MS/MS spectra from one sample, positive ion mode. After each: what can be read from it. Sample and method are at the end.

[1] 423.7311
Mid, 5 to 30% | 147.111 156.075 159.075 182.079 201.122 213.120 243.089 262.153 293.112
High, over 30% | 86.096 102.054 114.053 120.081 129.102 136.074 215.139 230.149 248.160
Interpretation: Small ions: 159.075 C6H11N2O3+, 120.081 C8H10N+, 102.054 C4H8NO2+, 86.096 C5H12N+. tR 200 s.

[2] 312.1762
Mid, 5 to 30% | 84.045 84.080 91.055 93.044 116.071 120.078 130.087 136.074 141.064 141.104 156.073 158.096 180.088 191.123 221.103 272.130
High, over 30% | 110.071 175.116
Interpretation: Small ions: 158.096 C11H12N+, 116.071 C5H10NO2+, 93.044 C5H5N2+, 91.055 C7H7+, 84.080 C5H10N+, 84.045 C4H6NO+. tR 198 s.

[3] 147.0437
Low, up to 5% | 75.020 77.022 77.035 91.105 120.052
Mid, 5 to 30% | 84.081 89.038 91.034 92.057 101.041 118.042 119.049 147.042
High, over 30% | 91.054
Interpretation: Precursor loses CO to 119.049. Small ions: 91.054 C7H7+, 89.038 C7H5+, 84.081 C5H10N+. tR 211 s.

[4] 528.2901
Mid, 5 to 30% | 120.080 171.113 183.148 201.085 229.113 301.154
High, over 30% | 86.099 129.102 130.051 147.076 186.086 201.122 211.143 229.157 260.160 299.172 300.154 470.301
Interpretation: Small ions: 147.076 C5H11N2O3+, 120.080 C8H10N+. tR 234 s.

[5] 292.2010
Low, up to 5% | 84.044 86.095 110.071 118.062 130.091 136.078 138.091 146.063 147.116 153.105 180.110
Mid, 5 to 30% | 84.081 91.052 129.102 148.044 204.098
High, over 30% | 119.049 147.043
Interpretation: Ion C16H26N3O2+, likely [M+H]+ of C16H25N3O2; structure open. tR 208 s.
Peak formulas, by exact mass: 147.043 = C9H7O2+; 129.102 = C6H13N2O+; 119.049 = C8H7O+; 110.071 = C5H8N3+; 84.081 = C5H10N+; 84.044 = C4H6NO+
Ranked candidates for C16H25N3O2 [M+H]+: p-Coumaroyl spermidine, NCCCNCCCCNC(=O)C=Cc1ccc(O)cc1 0.18; NCCCCNCCCNC(=O)C=Cc1ccc(O)cc1 (in silico) 0.16; none of these 0.66

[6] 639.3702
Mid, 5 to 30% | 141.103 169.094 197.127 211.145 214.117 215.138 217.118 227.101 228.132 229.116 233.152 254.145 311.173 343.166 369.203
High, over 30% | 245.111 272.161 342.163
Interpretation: Ion C30H51N6O9+, likely [M+H]+ of C30H50N6O9; structure open. Class: Polypeptides. This scan alone may not settle the call. tR 205 s.
Peak formulas, by exact mass: 272.161 = C12H22N3O4+; 254.145 = C7H20N5O5+; 233.152 = C15H21O2+; 228.132 = C8H16N6O2+•; 215.138 = C10H19N2O3+; 214.117 = C9H16N3O3+

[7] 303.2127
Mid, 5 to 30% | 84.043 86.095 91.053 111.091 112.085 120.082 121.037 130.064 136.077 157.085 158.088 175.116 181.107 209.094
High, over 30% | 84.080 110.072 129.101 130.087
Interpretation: Small ions: 86.095 C5H12N+, 84.080 C5H10N+. tR 222 s.

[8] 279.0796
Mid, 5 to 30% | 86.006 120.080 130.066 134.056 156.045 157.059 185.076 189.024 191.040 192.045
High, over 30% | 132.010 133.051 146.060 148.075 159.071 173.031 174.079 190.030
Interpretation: [M+H]+ of C13H14N2O3S, probably O=C(O)C1CSC(Cc2c[nH]c3ccc(O)cc23)N1. Class: Carboxylic acids and derivatives. tR 157 s.
Peak formulas, by exact mass: 191.040 = C10H9NOS+•; 189.024 = C10H7NOS+•; 174.079 = C10H10N2O+•; 157.059 = C6H9N2O3+; 156.045 = C10H6NO+; 148.075 = C9H10NO+; 146.060 = C9H8NO+; 133.051 = C8H7NO+•; 132.010 = C4H6NO2S+; 120.080 = C8H10N+; 86.006 = C3H4NS+
Ranked candidates for C13H14N2O3S [M+H]+: O=C(O)C1CSC(Cc2c[nH]c3ccc(O)cc23)N1 0.72; none of these 0.28

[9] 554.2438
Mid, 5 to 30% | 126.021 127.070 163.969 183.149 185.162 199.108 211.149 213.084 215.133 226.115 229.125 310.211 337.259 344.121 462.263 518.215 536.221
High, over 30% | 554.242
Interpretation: No annotation. tR 268 s.

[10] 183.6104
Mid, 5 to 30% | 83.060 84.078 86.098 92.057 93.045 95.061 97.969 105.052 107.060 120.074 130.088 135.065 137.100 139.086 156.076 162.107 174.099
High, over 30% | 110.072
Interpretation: Not annotated. tR 197 s.

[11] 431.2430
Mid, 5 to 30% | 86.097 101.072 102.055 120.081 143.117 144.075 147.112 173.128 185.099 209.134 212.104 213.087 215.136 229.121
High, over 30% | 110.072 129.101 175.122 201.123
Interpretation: Small ions: 147.112 C6H15N2O2+, 120.081 C8H10N+, 102.055 C4H8NO2+, 86.097 C5H12N+. tR 217 s.

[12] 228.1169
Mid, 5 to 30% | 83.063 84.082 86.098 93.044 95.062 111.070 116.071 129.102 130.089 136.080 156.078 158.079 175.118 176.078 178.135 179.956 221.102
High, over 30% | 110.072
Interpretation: Ion C9H15N4O3+, likely [M+H]+ of C9H14N4O3; structure open. Class: Carboxylic acids and derivatives. What was isolated is the M+1 isotope of that ion. tR 192 s.

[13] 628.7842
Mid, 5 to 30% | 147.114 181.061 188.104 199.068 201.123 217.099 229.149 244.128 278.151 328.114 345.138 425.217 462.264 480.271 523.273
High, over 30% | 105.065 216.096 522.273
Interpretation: Small ions: 105.065 C3H9N2O2+. tR 252 s.

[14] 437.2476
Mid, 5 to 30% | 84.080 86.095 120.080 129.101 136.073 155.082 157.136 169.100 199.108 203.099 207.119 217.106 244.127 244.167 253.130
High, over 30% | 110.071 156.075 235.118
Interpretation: Small ions: 120.080 C8H10N+, 86.095 C5H12N+, 84.080 C5H10N+. tR 201 s.

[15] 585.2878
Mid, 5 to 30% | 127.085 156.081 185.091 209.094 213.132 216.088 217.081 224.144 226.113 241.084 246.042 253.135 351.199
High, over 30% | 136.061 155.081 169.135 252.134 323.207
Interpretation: Best ion formula, uncertain: C25H41N6O10+. This scan alone may not settle the call. tR 153 s.
Peak formulas, by exact mass: 252.134 = C12H18N3O3+; 226.113 = C5H16N5O5+; 224.144 = C16H18N+; 216.088 = C10H10N5O+; 209.094 = C13H11N3+•; 185.091 = C8H13N2O3+; 155.081 = C7H11N2O2+; 136.061 = C5H6N5+
Ranked candidates for C25H40N6O10 [M+H]+: CC(C)C(NC(=O)C1CCCN1C(=O)C1CCCN1C(=O)CN)C(=O)NC(CO)C(=O)NC(CCC(=O)O)C(=O)O (in silico) 0.12; none of these 0.88

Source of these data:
Sample origin: Mus musculus
Acquired on: maXis
Health: healthy
Material: jejunum
Treatment: vehicle gavage
Extract: methanol-water (7:3)
Method: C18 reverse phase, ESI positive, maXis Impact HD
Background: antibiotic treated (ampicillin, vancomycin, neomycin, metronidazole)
Title: Antibiotic Mice All Tissue
Accession: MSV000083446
